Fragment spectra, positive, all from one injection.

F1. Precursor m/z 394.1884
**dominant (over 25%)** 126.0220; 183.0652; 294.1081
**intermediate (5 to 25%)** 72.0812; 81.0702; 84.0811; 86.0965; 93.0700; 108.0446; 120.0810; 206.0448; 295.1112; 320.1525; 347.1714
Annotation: Tentative composition C20H28NO7+. A better scan would help confirm this. Estimated probability 0.61. Observed at 2.5 min.

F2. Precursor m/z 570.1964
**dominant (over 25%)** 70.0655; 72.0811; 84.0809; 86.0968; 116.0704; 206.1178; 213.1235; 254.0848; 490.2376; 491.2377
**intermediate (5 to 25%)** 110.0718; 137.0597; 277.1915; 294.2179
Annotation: Precursor loses SO3 to 490.2376. Small ions: 116.0704 C5H10NO2+, 86.0968 C5H12N+, 84.0809 C5H10N+, 72.0811 C4H10N+, 70.0655 C4H8N+. Observed at 2.1 min.

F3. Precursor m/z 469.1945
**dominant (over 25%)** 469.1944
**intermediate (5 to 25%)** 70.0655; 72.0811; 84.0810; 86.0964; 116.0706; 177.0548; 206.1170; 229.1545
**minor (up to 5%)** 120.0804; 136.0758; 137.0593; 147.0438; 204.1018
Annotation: Small ions: 120.0804 C8H10N+, 116.0706 C5H10NO2+, 86.0964 C5H12N+, 84.0810 C5H10N+, 72.0811 C4H10N+, 70.0655 C4H8N+. Observed at 2.5 min.

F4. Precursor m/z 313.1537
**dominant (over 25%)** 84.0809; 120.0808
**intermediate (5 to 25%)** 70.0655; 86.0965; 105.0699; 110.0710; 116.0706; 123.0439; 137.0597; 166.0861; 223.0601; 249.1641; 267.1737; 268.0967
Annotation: Precursor loses C2H7N to 268.0967. Main product ions: 268.0967 C16H14NO3+, 120.0808 C8H10N+, 116.0706 C5H10NO2+, 86.0965 C5H12N+, 84.0809 C5H10N+, 70.0655 C4H8N+. [M+H]+ of C18H20N2O3; a weak lead is Phe-Phe, NC(Cc1ccccc1)C(=O)NC(Cc1ccccc1)C(=O)O or something close to it. Class: Carboxylic acids and derivatives. Estimated probability 0.56. Observed at 2.4 min.
Candidates for C18H20N2O3 [M+H]+, with the chance of each: 0.56 Phe-Phe, NC(Cc1ccccc1)C(=O)NC(Cc1ccccc1)C(=O)O; 0.44 not listed

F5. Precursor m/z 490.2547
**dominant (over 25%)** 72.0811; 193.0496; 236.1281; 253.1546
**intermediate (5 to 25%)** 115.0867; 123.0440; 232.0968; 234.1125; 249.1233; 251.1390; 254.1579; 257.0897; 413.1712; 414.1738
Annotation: Fragments: 253.1546 C13H21N2O3+, 251.1390 C13H19N2O3+, 236.1281 C13H18NO3+, 232.0968 C13H14NO3+, 193.0496 C10H9O4+, 72.0811 C4H10N+. Tentative composition C25H36N3O7+. Estimated probability 0.53. Observed at 2.4 min.

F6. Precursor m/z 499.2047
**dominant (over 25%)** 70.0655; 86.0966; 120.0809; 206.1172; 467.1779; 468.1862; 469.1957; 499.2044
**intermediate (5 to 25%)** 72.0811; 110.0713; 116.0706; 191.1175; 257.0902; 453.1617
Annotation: Precursor loses CH2O to 469.1957, CH4O to 467.1779, C2H6O to 453.1617. Small ions: 120.0809 C8H10N+, 116.0706 C5H10NO2+, 86.0966 C5H12N+, 72.0811 C4H10N+, 70.0655 C4H8N+. Observed at 2.4 min.

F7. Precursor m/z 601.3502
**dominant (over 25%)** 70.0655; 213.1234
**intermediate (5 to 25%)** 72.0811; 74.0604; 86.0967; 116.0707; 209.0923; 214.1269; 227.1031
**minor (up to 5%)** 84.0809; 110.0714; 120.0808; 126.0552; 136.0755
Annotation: Main product ions: 213.1234 C10H17N2O3+, 72.0811 C4H10N+, 70.0655 C4H8N+. Tentative composition C27H49N6O9+. Estimated probability 0.88. Observed at 2.3 min.

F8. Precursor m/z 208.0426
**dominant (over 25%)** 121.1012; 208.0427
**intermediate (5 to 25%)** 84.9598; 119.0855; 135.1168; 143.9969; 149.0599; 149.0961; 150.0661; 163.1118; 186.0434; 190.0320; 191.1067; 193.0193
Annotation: Precursor loses H2O to 190.0320. Tentative composition C10H10NO2S+. This spectrum alone may not be enough to confirm it. Observed at 2.2 min.

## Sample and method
Source: Mus musculus
MS platform: Q Exactive
Preparation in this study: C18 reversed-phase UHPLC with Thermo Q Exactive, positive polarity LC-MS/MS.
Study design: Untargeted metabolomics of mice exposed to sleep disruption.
Treatment: sleep disruption (group not specified)
Method: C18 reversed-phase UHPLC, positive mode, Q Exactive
Strain: C57BL/6N
Project: ONR MouseStudy
